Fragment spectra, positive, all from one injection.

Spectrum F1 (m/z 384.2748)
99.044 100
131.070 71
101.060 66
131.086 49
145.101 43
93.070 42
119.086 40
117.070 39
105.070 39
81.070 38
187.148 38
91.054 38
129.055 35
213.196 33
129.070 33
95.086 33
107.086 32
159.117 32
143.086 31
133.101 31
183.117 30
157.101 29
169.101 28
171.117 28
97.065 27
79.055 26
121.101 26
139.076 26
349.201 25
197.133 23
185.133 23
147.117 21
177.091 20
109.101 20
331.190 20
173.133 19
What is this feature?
Tentatively the lipid FA 20:4;O3 methyl ester (C21H34O5, [M+NH4]+). Eluted at 550 s.
Peak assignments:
79.055 C6H7+
81.070 C6H9+
91.054 C7H7+
93.070 C7H9+
95.086 C7H11+
97.065 C6H9O+
99.044 C5H7O2+
101.060 C5H9O2+
105.070 C8H9+
107.086 C8H11+
109.101 C8H13+
117.070 C9H9+
119.086 C9H11+
121.101 C9H13+
129.055 C6H9O3+
129.070 C10H9+
131.070 C6H11O3+
131.086 C10H11+
133.101 C10H13+
139.076 C8H11O2+
143.086 C11H11+
145.101 C11H13+
147.117 C11H15+
157.101 C12H13+
159.117 C12H15+
169.101 C13H13+
171.117 C13H15+
173.133 C13H17+
177.091 C11H13O2+
183.117 C14H15+
185.133 C14H17+
187.148 C14H19+
197.133 C15H17+

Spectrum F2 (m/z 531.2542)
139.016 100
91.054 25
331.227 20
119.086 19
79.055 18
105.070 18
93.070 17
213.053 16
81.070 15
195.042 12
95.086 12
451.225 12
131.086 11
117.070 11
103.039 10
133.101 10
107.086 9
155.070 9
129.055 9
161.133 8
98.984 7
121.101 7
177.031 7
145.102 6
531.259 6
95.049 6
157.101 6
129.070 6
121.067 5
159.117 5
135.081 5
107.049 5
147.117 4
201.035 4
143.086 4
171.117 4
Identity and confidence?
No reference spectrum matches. Ranked ion formulas (unconfirmed): C26H44O7PS+ 0.10. Low-mass fragments fit 161.133 C12H17+, 159.117 C12H15+, 157.101 C12H13+, 155.070 C8H11O3+, 145.102 C11H13+, 135.081 C9H11O+, 133.101 C10H13+, 131.086 C10H11+, 129.070 C10H9+, 129.055 C6H9O3+, 121.101 C9H13+, 119.086 C9H11+, 117.070 C9H9+, 107.086 C8H11+, 105.070 C8H9+, 103.039 C4H7O3+, 95.086 C7H11+, 95.049 C6H7O+, 93.070 C7H9+, 91.054 C7H7+, 81.070 C6H9+, 79.055 C6H7+. Possible markers: 91.054 (benzyl or tropylium). Eluted at 551 s.

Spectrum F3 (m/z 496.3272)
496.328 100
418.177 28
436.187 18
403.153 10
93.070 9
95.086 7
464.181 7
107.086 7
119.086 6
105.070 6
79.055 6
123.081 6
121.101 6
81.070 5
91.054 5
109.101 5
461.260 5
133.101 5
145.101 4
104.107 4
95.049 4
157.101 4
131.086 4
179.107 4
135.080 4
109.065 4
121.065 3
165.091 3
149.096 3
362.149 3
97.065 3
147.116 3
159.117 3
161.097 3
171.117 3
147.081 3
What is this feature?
The ion is C27H46NO7+. Eluted at 551 s.
Peak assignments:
79.055 C6H7+
81.070 C6H9+
91.054 C7H7+
93.070 C7H9+
95.049 C6H7O+
95.086 C7H11+
97.065 C6H9O+
104.107 C5H14NO+
105.070 C8H9+
107.086 C8H11+
109.065 C7H9O+
109.101 C8H13+
119.086 C9H11+
121.065 C8H9O+
121.101 C9H13+
123.081 C8H11O+
131.086 C10H11+
133.101 C10H13+
135.080 C9H11O+
145.101 C11H13+
147.081 C10H11O+
147.116 C11H15+
149.096 C10H13O+
157.101 C12H13+
159.117 C12H15+
161.097 C11H13O+
165.091 C10H13O2+
171.117 C13H15+
179.107 C11H15O2+
496.328 precursor

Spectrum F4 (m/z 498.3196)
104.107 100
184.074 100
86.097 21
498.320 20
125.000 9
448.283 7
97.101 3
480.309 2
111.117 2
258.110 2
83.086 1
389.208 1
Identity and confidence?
Tentatively the lipid LPC 15:0;O (C23H48NO8P, [M+H]+). Eluted at 553 s.
Peak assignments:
86.097 C5H12N+
104.107 C5H14NO+
125.000 C2H6O4P+
184.074 C5H15NO4P+
448.283 C22H43NO6P+ (loss of CH6O2)
498.320 precursor

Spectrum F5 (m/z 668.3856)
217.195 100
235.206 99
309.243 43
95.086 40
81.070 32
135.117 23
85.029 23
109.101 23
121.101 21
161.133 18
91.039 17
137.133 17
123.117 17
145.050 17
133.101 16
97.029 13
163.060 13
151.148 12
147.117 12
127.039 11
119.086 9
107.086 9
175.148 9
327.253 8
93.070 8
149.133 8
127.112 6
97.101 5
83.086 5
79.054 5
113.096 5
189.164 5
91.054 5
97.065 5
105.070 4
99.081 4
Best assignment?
Tentative composition C31H58NO14+. Eluted at 554 s.
Peak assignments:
79.054 C6H7+
81.070 C6H9+
83.086 C6H11+
85.029 C4H5O2+
91.039 C3H7O3+
91.054 C7H7+
93.070 C7H9+
95.086 C7H11+
97.029 C5H5O2+
97.065 C6H9O+
97.101 C7H13+
105.070 C8H9+
107.086 C8H11+
109.101 C8H13+
113.096 C7H13O+
119.086 C9H11+
121.101 C9H13+
123.117 C9H15+
127.039 C6H7O3+
127.112 C8H15O+
133.101 C10H13+
135.117 C10H15+
137.133 C10H17+
145.050 C6H9O4+
147.117 C11H15+
149.133 C11H17+
151.148 C11H19+
161.133 C12H17+
163.060 C6H11O5+
175.148 C13H19+
189.164 C14H21+
217.195 C16H25+
235.206 C16H27O+
309.243 C19H33O3+
327.253 C19H35O4+

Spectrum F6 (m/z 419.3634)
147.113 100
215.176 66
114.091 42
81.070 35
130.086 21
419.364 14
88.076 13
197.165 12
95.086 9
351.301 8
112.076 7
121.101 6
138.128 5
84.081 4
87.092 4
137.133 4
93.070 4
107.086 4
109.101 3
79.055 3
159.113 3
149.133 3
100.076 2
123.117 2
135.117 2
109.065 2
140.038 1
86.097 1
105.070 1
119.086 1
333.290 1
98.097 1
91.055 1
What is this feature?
Likely formula C26H46N2O2 ([M+H]+, ion C26H47N2O2+). Eluted at 555 s.
Peak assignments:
81.070 C6H9+
84.081 C5H10N+
87.092 C4H11N2+
88.076 C4H10NO+
95.086 C7H11+
112.076 C6H10NO+
114.091 C6H12NO+
121.101 C9H13+
130.086 C6H12NO2+
137.133 C10H17+
138.128 C9H16N+
147.113 C6H15N2O2+
197.165 C11H21N2O+
215.176 C11H23N2O2+
351.301 C21H39N2O2+ (loss of C5H8)
419.364 precursor

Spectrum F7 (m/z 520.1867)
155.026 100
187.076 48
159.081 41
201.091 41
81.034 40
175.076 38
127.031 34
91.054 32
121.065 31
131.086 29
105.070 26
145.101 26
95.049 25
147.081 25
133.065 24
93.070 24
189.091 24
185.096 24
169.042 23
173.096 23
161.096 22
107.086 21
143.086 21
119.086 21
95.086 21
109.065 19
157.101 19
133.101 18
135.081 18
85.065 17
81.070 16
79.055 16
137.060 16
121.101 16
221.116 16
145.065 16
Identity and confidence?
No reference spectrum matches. No formula scored well. Low-mass fragments fit 157.101 C12H13+, 145.101 C11H13+, 143.086 C11H11+, 137.060 C8H9O2+, 135.081 C9H11O+, 133.101 C10H13+, 131.086 C10H11+, 121.101 C9H13+, 121.065 C8H9O+, 119.086 C9H11+, 109.065 C7H9O+, 107.086 C8H11+, 105.070 C8H9+, 95.086 C7H11+, 95.049 C6H7O+, 93.070 C7H9+, 91.054 C7H7+, 85.065 C5H9O+, 81.070 C6H9+, 81.034 C5H5O+, 79.055 C6H7+. Possible markers: 91.054 (benzyl or tropylium). Eluted at 557 s.

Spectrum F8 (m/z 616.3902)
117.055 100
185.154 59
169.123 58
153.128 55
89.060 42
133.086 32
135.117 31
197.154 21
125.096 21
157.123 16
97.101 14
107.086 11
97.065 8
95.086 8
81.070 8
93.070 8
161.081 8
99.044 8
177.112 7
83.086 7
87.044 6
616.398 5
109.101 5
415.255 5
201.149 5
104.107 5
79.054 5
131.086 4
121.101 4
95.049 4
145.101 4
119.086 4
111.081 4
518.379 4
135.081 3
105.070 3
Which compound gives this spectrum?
Tentative composition C28H58NO13+. Eluted at 558 s.
Peak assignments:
79.054 C6H7+
81.070 C6H9+
83.086 C6H11+
87.044 C4H7O2+
89.060 C4H9O2+
93.070 C7H9+
95.086 C7H11+
97.065 C6H9O+
97.101 C7H13+
99.044 C5H7O2+
104.107 C5H14NO+
107.086 C8H11+
109.101 C8H13+
117.055 C5H9O3+
125.096 C8H13O+
131.086 C10H11+
133.086 C6H13O3+
135.117 C10H15+
153.128 C10H17O+
157.123 C9H17O2+
161.081 C7H13O4+
169.123 C10H17O2+
177.112 C8H17O4+
185.154 C11H21O2+
197.154 C12H21O2+
201.149 C11H21O3+
415.255 C18H39O10+
616.398 precursor

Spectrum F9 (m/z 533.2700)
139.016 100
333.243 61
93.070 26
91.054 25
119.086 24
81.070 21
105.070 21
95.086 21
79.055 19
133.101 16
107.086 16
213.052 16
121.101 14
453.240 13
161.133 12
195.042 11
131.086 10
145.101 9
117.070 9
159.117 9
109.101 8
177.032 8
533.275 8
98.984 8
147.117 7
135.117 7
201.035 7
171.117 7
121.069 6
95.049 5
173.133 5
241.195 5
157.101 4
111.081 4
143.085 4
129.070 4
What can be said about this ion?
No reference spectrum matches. Ranked ion formulas (unconfirmed): C26H46O7PS+ 0.10. Low-mass fragments fit 173.133 C13H17+, 171.117 C13H15+, 161.133 C12H17+, 159.117 C12H15+, 147.117 C11H15+, 145.101 C11H13+, 135.117 C10H15+, 133.101 C10H13+, 131.086 C10H11+, 121.101 C9H13+, 119.086 C9H11+, 117.070 C9H9+, 109.101 C8H13+, 107.086 C8H11+, 105.070 C8H9+, 95.086 C7H11+, 95.049 C6H7O+, 93.070 C7H9+, 91.054 C7H7+, 81.070 C6H9+, 79.055 C6H7+. Possible markers: 91.054 (benzyl or tropylium). Eluted at 559 s.

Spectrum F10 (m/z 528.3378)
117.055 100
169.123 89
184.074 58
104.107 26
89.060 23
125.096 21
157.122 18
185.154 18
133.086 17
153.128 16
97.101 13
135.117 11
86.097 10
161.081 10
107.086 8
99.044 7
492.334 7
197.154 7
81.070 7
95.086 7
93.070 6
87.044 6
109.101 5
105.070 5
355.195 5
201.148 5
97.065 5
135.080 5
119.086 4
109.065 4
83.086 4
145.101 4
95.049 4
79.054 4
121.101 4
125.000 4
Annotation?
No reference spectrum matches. No formula scored well. Low-mass fragments fit 169.123 C10H17O2+, 161.081 C7H13O4+, 157.122 C9H17O2+, 153.128 C10H17O+, 135.117 C10H15+, 133.086 C6H13O3+, 125.096 C8H13O+, 117.055 C5H9O3+, 109.101 C8H13+, 107.086 C8H11+, 105.070 C8H9+, 104.107 C5H14NO+, 99.044 C5H7O2+, 97.101 C7H13+, 95.086 C7H11+, 93.070 C7H9+, 89.060 C4H9O2+, 87.044 C4H7O2+, 86.097 C5H12N+, 81.070 C6H9+. Possible markers: 133.086 (polyethylene glycol unit), 104.107 (choline), 89.060 (polyethylene glycol unit). Eluted at 559 s.

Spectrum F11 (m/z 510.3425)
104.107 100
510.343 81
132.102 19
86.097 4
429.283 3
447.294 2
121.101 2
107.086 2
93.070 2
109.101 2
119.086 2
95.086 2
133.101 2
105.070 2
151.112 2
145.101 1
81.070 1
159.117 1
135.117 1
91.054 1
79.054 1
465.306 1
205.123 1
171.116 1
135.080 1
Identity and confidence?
Likely LDGCC 18:4, CCC=CCC=CCC=CCC=CCCCCC(=O)OCC(O)COC(OCC[N+](C)(C)C)C(=O)[O-] or a close isomer (C28H47NO7, [M+H]+). Eluted at 562 s.
Peak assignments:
104.107 C5H14NO+
132.102 C6H14NO2+
510.343 precursor

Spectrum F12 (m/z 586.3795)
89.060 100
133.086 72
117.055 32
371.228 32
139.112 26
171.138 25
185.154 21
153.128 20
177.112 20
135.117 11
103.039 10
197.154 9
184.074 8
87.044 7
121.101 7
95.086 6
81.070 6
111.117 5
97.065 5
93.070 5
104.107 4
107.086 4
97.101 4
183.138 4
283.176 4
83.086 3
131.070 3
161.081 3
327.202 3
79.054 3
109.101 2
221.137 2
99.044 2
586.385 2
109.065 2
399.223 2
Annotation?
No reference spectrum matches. Ranked ion formulas (unconfirmed): C27H56NO12+ 0.43. Low-mass fragments fit 171.138 C10H19O2+, 153.128 C10H17O+, 139.112 C9H15O+, 135.117 C10H15+, 133.086 C6H13O3+, 121.101 C9H13+, 117.055 C5H9O3+, 111.117 C8H15+, 103.039 C4H7O3+, 95.086 C7H11+, 89.060 C4H9O2+, 87.044 C4H7O2+, 81.070 C6H9+. Possible markers: 133.086 (polyethylene glycol unit), 89.060 (polyethylene glycol unit). Eluted at 563 s.

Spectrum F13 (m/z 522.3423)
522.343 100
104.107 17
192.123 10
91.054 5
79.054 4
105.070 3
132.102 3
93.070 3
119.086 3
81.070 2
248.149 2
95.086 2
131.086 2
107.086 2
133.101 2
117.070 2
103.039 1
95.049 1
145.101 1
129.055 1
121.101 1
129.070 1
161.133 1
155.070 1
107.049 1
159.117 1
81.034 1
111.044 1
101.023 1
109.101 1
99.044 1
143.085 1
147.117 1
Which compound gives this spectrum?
Tentative composition C29H48NO7+. Eluted at 563 s.
Peak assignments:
79.054 C6H7+
81.070 C6H9+
91.054 C7H7+
93.070 C7H9+
95.049 C6H7O+
95.086 C7H11+
103.039 C4H7O3+
104.107 C5H14NO+
105.070 C8H9+
107.049 C7H7O+
107.086 C8H11+
117.070 C9H9+
119.086 C9H11+
121.101 C9H13+
129.055 C6H9O3+
129.070 C10H9+
131.086 C10H11+
132.102 C6H14NO2+
133.101 C10H13+
145.101 C11H13+
155.070 C8H11O3+
161.133 C12H17+
192.123 C8H18NO4+
248.149 C11H22NO5+
522.343 precursor

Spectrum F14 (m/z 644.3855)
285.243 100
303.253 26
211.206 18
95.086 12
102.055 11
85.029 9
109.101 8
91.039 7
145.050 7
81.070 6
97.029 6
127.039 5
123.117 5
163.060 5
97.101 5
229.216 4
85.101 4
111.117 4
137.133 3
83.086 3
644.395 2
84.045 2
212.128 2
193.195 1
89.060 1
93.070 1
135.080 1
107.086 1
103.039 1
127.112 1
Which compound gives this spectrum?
Tentative composition C29H58NO14+. Eluted at 564 s.
Peak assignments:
81.070 C6H9+
85.029 C4H5O2+
91.039 C3H7O3+
95.086 C7H11+
97.029 C5H5O2+
97.101 C7H13+
109.101 C8H13+
123.117 C9H15+
127.039 C6H7O3+
145.050 C6H9O4+
163.060 C6H11O5+
211.206 C14H27O+
229.216 C14H29O2+
285.243 C17H33O3+
303.253 C17H35O4+

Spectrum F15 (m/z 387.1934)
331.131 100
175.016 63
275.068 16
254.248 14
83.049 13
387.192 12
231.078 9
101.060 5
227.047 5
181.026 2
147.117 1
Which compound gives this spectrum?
Likely formula C21H26N2O5 ([M+H]+, ion C21H27N2O5+). Eluted at 566 s.

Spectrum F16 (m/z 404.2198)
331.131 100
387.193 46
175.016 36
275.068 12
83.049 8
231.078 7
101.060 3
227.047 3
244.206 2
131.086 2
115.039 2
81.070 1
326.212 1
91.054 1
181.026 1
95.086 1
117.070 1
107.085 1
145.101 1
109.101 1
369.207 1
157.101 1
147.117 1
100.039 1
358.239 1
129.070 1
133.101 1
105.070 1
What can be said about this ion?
Likely metal adduct ion. Eluted at 566 s.

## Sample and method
Source given for the study: Ocean Environmental Samples
MS platform: Q Exactive
Method: Q Exactive
Dataset: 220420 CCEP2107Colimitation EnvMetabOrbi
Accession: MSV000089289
